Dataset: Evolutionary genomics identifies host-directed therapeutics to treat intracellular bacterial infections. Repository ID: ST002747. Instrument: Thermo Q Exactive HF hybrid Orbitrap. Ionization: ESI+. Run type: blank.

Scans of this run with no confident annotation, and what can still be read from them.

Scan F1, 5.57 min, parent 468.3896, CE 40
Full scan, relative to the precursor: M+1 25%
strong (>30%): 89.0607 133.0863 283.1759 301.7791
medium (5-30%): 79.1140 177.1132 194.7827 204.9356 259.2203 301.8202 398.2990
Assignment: Ion C24H54NO7+, likely [M+NH4]+ of C24H50O7; structure open. Some main peaks are unassigned, so the spectrum may be mixed.

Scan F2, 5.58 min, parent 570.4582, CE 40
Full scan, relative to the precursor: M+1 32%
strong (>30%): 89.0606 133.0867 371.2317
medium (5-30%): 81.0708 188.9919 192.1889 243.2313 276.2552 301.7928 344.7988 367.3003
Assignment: Ion formula probably C29H64NO9+. This scan alone may not settle the call. Confidence 0.79.
Peaks: 276.2552: C15H34NO3+; 133.0867: C6H13O3+; 89.0606: C4H9O2+; 81.0708: C6H9+

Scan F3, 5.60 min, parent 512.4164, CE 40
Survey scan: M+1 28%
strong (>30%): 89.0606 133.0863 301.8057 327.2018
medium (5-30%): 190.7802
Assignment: Ion C26H58NO8+, likely [M+NH4]+ of C26H54O8; structure open.

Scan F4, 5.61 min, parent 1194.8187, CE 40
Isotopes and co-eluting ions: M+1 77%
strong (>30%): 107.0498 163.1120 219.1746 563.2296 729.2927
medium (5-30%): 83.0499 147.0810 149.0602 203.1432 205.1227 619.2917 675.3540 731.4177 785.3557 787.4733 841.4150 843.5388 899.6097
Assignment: Ion formula probably C73H112NO12+.

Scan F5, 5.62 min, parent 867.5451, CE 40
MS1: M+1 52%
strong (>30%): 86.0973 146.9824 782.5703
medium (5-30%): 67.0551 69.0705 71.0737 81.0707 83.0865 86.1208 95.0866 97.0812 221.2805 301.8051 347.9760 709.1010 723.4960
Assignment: By mass alone: 95.0866 C7H11+, 86.0973 C5H12N+, 83.0865 C6H11+, 81.0707 C6H9+, 69.0705 C5H9+, 67.0551 C5H7+. No confident formula. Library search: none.

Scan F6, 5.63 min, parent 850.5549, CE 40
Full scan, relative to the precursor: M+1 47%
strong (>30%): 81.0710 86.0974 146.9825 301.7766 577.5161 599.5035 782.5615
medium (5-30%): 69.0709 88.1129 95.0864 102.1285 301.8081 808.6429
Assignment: By mass alone: 102.1285 C6H16N+, 95.0864 C7H11+, 88.1129 C5H14N+, 86.0974 C5H12N+. No confident formula. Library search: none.

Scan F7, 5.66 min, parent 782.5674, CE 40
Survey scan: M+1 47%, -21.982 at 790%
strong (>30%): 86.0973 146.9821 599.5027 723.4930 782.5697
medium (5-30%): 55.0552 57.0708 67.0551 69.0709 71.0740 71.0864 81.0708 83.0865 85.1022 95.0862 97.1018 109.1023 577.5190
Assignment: Ion formula probably C42H82NNaO8P+. Class: Glycerophospholipids. Confidence 0.64.
Peaks: 782.5697: precursor; 577.5190: C35H70NaO4+; 146.9821: C2H5NaO4P+; 109.1023: C8H13+; 97.1018: C7H13+; 95.0862: C7H11+; 86.0973: C5H12N+; 85.1022: C6H13+; 83.0865: C6H11+; 81.0708: C6H9+; 71.0864: C5H11+; 69.0709: C5H9+; 67.0551: C5H7+; 57.0708: C4H9+; 55.0552: C4H7+

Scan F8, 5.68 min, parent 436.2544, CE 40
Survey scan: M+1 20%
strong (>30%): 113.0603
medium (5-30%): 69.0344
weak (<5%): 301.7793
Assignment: Tentatively C=C(C)C(=O)OCCOCCOCCOCCOCCOCCOC(=O)C(=C)C (C20H34O9, [M+NH4]+). Confidence 0.68.
Structure candidates for C20H34O9 [M+NH4]+, most likely first: C=C(C)C(=O)OCCOCCOCCOCCOCCOCCOC(=O)C(=C)C, p=0.68; none of these, p=0.32
Peaks: 113.0603: C6H9O2+; 69.0344: C4H5O+

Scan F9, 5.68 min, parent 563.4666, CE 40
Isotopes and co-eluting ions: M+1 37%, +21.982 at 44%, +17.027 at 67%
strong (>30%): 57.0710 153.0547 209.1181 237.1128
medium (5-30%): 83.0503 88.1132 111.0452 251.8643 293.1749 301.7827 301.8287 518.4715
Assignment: Ion C35H63O5+, likely [M+H]+ of C35H62O5; structure open. Confidence 0.89.
Peaks: 518.4715: C34H62O3+•; 237.1128: C13H17O4+; 209.1181: C12H17O3+; 153.0547: C8H9O3+; 111.0452: C6H7O2+; 83.0503: C5H7O+; 57.0710: C4H9+

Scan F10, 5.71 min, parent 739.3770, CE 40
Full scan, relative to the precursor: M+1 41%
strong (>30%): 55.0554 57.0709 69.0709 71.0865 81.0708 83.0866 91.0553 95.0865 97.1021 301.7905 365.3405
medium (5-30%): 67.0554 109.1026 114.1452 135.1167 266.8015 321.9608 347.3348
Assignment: By mass alone: 97.1021 C7H13+, 95.0865 C7H11+, 91.0553 C7H7+, 81.0708 C6H9+, 71.0865 C5H11+. No confident formula. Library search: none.

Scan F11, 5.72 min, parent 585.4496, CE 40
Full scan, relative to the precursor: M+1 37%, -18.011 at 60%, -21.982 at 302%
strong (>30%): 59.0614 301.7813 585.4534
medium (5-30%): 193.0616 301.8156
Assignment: Ion formula C35H62NaO5+; adduct and structure open. Another ion of the same compound would help confirm this.

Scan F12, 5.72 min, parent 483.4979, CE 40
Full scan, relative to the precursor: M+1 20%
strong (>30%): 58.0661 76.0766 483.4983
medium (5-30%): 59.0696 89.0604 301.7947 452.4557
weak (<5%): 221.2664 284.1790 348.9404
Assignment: Ion C31H64NO2+, likely [M+H]+ of C31H63NO2; structure open. The selected precursor is its M+1 isotope peak. Confidence 0.73.

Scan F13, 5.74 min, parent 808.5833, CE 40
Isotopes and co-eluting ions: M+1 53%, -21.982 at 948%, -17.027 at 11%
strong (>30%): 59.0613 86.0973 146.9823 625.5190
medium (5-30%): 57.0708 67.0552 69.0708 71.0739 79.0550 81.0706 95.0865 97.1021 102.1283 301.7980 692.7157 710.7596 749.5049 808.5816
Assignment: Ion formula probably C44H84NNaO8P+. Confidence 0.83.
Peaks: 808.5816: precursor; 146.9823: C2H5NaO4P+; 102.1283: C6H16N+; 97.1021: C7H13+; 95.0865: C7H11+; 86.0973: C5H12N+; 81.0706: C6H9+; 79.0550: C6H7+; 69.0708: C5H9+; 67.0552: C5H7+; 57.0708: C4H9+

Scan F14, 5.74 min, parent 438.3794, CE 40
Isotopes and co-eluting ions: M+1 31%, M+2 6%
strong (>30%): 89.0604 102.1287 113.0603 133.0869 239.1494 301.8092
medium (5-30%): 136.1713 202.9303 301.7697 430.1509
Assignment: Ion formula probably C23H52NO6+. Confidence 0.75.
Peaks: 113.0603: C6H9O2+

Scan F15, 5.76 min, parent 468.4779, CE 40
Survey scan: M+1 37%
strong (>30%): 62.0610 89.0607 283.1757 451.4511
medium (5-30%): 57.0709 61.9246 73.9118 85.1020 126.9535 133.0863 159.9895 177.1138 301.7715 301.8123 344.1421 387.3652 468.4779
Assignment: Ion C30H62NO2+, likely [M+H]+ of C30H61NO2; structure open. Class: Organonitrogen compounds. Confidence 0.88.
Structure candidates for C30H61NO2 [M+H]+, most likely first: NAE 28:0, CCCCCCCCCCCCCCCCCCCCCCCCCCCC(=O)NCCO, p=0.50; none of these, p=0.50
Peaks: 468.4779: precursor; 85.1020: C6H13+; 62.0610: C2H8NO+; 57.0709: C4H9+

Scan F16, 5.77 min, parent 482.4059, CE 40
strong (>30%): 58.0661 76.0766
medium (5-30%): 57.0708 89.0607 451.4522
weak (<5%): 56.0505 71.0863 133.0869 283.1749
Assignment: Ion formula C25H56NO7+; adduct and structure open. This scan alone may not settle the call. Confidence 0.96. The spectrum may be mixed.
Peaks: 57.0708: C4H9+

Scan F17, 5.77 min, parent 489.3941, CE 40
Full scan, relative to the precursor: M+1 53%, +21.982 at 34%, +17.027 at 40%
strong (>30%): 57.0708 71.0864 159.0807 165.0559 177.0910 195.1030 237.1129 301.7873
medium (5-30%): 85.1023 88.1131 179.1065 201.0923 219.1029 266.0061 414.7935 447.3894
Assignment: Ion formula C31H53O4+; adduct and structure open. Confidence 0.95.
Peaks: 237.1129: C13H17O4+; 219.1029: C13H15O3+; 201.0923: C13H13O2+; 195.1030: C11H15O3+; 165.0559: C9H9O3+; 159.0807: C11H11O+; 85.1023: C6H13+; 71.0864: C5H11+; 57.0708: C4H9+

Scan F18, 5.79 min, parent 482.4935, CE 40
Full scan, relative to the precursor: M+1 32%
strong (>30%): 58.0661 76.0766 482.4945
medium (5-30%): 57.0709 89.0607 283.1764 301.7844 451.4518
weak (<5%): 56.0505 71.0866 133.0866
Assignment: Ion C31H64NO2+, likely [M+H]+ of C31H63NO2; structure open. Confidence 0.80.
Peaks: 482.4945: precursor; 76.0766: C3H10NO+; 58.0661: C3H8N+; 57.0709: C4H9+

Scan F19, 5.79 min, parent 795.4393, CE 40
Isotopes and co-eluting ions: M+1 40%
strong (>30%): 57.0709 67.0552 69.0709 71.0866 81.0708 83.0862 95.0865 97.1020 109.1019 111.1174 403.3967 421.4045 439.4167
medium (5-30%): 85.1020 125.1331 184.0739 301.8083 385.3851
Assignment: By mass alone: 125.1331 C9H17+, 111.1174 C8H15+, 109.1019 C8H13+, 97.1020 C7H13+, 95.0865 C7H11+, 85.1020 C6H13+, 83.0862 C6H11+, 81.0708 C6H9+, 69.0709 C5H9+, 67.0552 C5H7+. No confident formula. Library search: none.

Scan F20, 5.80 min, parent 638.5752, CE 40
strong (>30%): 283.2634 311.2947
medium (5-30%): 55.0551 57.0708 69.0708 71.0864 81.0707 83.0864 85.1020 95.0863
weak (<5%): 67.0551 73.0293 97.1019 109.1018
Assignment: By mass alone: 95.0863 C7H11+, 85.1020 C6H13+, 83.0864 C6H11+, 81.0707 C6H9+, 71.0864 C5H11+, 69.0708 C5H9+. No confident formula. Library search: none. The spectrum may be mixed.

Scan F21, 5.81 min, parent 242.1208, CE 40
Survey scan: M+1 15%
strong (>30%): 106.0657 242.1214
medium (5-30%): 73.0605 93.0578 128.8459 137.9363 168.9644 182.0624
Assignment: By mass alone: 106.0657 C7H8N+. Formula candidates: C12H20NO2S+ 0.23. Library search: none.

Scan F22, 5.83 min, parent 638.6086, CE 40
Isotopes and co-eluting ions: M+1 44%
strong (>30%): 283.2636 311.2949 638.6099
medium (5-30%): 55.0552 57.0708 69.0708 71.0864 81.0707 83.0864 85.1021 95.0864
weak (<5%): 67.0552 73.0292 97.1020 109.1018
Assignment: Ion formula C40H80NO4+; adduct and structure open.

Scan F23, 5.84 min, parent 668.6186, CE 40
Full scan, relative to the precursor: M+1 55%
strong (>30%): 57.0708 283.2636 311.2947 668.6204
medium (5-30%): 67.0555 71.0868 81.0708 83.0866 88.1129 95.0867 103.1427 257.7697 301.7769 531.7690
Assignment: Ion formula probably C41H82NO5+. The call may need more than this one scan.

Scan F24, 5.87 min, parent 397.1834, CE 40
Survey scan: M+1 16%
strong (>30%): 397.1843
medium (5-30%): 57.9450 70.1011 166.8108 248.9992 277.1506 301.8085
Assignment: Ion formula C18H30NaO8+; adduct and structure open. Another ion of the same compound would help confirm this.

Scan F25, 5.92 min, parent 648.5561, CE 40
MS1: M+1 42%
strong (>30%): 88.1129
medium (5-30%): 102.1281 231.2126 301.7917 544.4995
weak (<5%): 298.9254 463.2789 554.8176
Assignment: Ion formula probably C40H74NO5+. Confidence 0.57.
Peaks: 231.2126: C17H27+; 102.1281: C6H16N+; 88.1129: C5H14N+
